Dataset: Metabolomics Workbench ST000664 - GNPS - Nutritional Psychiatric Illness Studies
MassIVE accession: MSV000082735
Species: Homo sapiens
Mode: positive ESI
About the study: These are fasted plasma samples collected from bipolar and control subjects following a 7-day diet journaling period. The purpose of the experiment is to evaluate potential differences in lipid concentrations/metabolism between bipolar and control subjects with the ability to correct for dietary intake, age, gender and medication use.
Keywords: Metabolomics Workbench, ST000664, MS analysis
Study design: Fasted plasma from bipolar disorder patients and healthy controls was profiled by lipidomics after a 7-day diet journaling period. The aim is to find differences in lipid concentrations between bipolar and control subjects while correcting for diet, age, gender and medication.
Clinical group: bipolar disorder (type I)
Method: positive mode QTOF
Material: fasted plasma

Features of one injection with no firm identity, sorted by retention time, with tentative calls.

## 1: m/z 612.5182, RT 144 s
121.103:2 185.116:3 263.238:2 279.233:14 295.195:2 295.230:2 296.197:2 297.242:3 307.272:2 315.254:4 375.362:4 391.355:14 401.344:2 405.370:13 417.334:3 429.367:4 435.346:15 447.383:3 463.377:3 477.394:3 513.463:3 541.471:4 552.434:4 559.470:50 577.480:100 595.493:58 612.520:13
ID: Ion formula probably C36H70NO6+. This ion alone may not settle the call.
Annotated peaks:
- 612.520 C36H70NO6+ precursor
- 595.493 C36H67O6+ (loss of NH3)
- 559.470 C36H63O4+ (loss of 2 H2O + NH3)
- 391.355 C26H47O2+
- 375.362 C26H47O+
- 279.233 C18H31O2+

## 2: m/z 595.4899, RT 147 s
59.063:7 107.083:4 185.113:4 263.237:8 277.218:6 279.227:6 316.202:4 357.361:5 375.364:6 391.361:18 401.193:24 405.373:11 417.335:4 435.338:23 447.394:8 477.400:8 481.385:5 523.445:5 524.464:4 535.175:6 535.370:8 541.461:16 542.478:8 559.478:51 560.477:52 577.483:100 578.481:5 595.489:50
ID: Ion formula C36H67O6+; adduct and structure open. This scan alone may not settle the call.

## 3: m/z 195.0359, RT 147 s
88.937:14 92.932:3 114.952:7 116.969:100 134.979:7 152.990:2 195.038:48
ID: Reads as inorganic or metal-containing ion.

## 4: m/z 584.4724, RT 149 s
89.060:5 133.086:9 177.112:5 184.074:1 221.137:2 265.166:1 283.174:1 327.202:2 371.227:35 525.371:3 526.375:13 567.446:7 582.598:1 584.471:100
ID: Tentatively CCCCCCCCCCCCCCOCCOCCOCCOCCOCCOCCOCCOCCO or a related isomer (C30H62O9, [M+NH4]+). Likely class: Organooxygen compounds.
Candidates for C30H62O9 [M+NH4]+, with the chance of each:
- CCCCCCCCCCCCCCOCCOCCOCCOCCOCCOCCOCCOCCO: 0.39
- CCCCCCCCCCCCC(C)OCCOCCOCCOCCOCCOCCOCCOCCO (in silico): 0.05
- other: 0.56
Annotated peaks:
- 584.471 C30H66NO9+ precursor
- 567.446 C30H63O9+ (loss of NH3)
- 371.227 C16H35O9+
- 327.202 C14H31O8+
- 177.112 C8H17O4+
- 133.086 C6H13O3+
- 89.060 C4H9O2+

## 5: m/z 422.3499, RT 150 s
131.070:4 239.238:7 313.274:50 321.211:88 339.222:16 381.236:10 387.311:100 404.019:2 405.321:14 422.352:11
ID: Tentatively [3-(2,3-dihydroxypropoxy)-2-hydroxypropyl] hexadecanoate, CCCCCCCCCCCCCCCC(=O)OCC(O)COCC(O)CO or a related isomer (C22H44O6, [M+NH4]+). Likely class: Glycerolipids.
Candidates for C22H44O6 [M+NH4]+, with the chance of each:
- [3-(2,3-dihydroxypropoxy)-2-hydroxypropyl] hexadecanoate, CCCCCCCCCCCCCCCC(=O)OCC(O)COCC(O)CO: 0.62
- CC(C)CCCCCCCCCCCCC(=O)OCC(O)COCC(O)CO: 0.06
- [2-(2,3-dihydroxypropoxy)-3-hydroxypropyl] hexadecanoate, CCCCCCCCCCCCCCCC(=O)OCC(CO)OCC(O)CO: 0.03
- other: 0.29
Annotated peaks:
- 422.352 C22H48NO6+ precursor
- 405.321 C22H45O6+ (loss of NH3)
- 387.311 C22H43O5+ (loss of H2O + NH3)
- 313.274 C19H37O3+

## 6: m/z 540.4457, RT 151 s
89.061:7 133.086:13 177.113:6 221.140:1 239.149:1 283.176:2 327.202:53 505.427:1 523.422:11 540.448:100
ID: C28H62NO8+; most likely C28H58O8 as [M+NH4]+. No structure assigned.
Candidates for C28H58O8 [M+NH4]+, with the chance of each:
- CCCCCCCCCCCCCCOCCOCCOCCOCCOCCOCCOCCO: 0.26
- CCCCCCCCCCCCC(C)OCCOCCOCCOCCOCCOCCOCCO (in silico): 0.06
- other: 0.68
Annotated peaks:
- 540.448 C28H62NO8+ precursor
- 523.422 C28H59O8+ (loss of NH3)
- 327.202 C14H31O8+
- 283.176 C12H27O7+

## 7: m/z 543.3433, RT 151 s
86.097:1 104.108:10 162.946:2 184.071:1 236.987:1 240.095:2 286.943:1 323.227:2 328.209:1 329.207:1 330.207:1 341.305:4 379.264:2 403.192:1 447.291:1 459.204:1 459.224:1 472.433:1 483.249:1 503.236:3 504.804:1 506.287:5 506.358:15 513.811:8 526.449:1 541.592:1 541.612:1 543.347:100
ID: Low-mass fragments fit 104.108 C5H14NO+, 86.097 C5H12N+. No confident formula. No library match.

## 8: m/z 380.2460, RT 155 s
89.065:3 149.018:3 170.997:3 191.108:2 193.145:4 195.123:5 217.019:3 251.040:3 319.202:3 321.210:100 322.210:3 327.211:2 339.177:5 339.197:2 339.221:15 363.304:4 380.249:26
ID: Candidate ion formulas, none certain: C18H38NO5S+ (46% of fragment height). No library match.

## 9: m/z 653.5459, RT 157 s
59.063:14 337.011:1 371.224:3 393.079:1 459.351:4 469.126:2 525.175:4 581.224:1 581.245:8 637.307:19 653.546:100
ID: Ion formula probably C38H73N2O6+. This ion alone may not settle the call.

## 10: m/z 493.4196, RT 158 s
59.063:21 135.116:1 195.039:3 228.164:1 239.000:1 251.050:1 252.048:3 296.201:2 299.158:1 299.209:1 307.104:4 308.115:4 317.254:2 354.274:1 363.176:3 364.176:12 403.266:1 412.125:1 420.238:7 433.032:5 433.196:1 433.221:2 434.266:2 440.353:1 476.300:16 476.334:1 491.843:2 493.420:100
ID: Ion formula C26H57N2O6+; adduct and structure open. This ion alone may not settle the call.

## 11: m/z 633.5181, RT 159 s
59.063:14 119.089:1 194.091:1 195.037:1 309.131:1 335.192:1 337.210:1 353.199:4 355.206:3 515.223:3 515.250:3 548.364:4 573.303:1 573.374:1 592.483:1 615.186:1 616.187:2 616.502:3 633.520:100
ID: Ion formula probably C38H69N2O5+. This ion alone may not settle the call.

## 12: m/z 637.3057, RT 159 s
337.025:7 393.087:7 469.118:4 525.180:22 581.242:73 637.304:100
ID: Ion formula probably C33H51O8P2+. This ion alone may not settle the call.
Annotated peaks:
- 637.304 C33H51O8P2+ precursor
- 581.242 C29H43O8P2+ (loss of C4H8)
- 525.180 C25H35O8P2+
- 469.118 C21H27O8P2+
- 393.087 C15H23O8P2+

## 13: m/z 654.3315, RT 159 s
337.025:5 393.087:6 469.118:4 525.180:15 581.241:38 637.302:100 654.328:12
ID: Ion formula probably C33H54NO8P2+.

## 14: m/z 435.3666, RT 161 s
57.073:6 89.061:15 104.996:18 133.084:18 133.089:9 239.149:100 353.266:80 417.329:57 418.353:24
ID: Ion formula probably C24H51O6+. This scan alone may not settle the call.

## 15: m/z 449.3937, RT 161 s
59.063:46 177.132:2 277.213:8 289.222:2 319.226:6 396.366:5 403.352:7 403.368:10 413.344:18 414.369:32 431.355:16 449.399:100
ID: Ion formula C24H53N2O5+; adduct and structure open. This ion alone may not settle the call.

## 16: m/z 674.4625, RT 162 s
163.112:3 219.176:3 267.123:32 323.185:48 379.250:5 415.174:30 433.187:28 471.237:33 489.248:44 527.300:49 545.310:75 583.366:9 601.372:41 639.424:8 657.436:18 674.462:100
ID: Likely CC(C)(C)c1cc(CCC(=O)OCC(CO)(CO)COC(=O)CCc2cc(C(C)(C)C)c(O)c(C(C)(C)C)c2)cc(C(C)(C)C)c1O (C39H60O8, [M+NH4]+). Likely class: Benzene and substituted derivatives.
Candidates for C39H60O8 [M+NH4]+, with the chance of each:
- CC(C)(C)c1cc(CCC(=O)OCC(CO)(CO)COC(=O)CCc2cc(C(C)(C)C)c(O)c(C(C)(C)C)c2)cc(C(C)(C)C)c1O: 0.71
- other: 0.29
Annotated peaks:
- 674.462 C39H64NO8+ precursor
- 657.436 C39H61O8+ (loss of NH3)
- 639.424 C39H59O7+ (loss of H2O + NH3)
- 601.372 C35H53O8+ (loss of C4H11N)
- 545.310 C31H45O8+
- 489.248 C27H37O8+
- 433.187 C23H29O8+
- 379.250 C22H35O5+
- 323.185 C18H27O5+
- 267.123 C14H19O5+

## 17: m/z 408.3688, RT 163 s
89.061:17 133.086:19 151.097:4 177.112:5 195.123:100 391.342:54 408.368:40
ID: Tentatively 2-[2-[2-(2-tetradecoxyethoxy)ethoxy]ethoxy]ethanol, CCCCCCCCCCCCCCOCCOCCOCCOCCO or a related isomer (C22H46O5, [M+NH4]+). Likely class: Organooxygen compounds.
Candidates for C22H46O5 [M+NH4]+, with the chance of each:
- 2-[2-[2-(2-tetradecoxyethoxy)ethoxy]ethoxy]ethanol, CCCCCCCCCCCCCCOCCOCCOCCOCCO: 0.51
- other: 0.49
Annotated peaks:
- 408.368 C22H50NO5+ precursor
- 391.342 C22H47O5+ (loss of NH3)
- 195.123 C8H19O5+

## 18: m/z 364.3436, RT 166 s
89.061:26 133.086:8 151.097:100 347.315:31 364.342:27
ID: Tentatively 2-[2-(2-tetradecoxyethoxy)ethoxy]ethanol, CCCCCCCCCCCCCCOCCOCCOCCO or a related isomer (C20H42O4, [M+NH4]+). Likely class: Organooxygen compounds.
Candidates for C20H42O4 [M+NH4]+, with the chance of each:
- 2-[2-(2-tetradecoxyethoxy)ethoxy]ethanol, CCCCCCCCCCCCCCOCCOCCOCCO: 0.59
- other: 0.41
Annotated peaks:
- 364.342 C20H46NO4+ precursor
- 347.315 C20H43O4+ (loss of NH3)
- 151.097 C6H15O4+

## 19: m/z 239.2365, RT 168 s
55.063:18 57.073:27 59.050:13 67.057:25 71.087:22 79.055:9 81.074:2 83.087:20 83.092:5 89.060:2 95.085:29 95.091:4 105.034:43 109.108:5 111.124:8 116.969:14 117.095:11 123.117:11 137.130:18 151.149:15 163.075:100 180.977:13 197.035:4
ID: C16H31O+; most likely C16H30O as [M+H]+. No structure assigned.
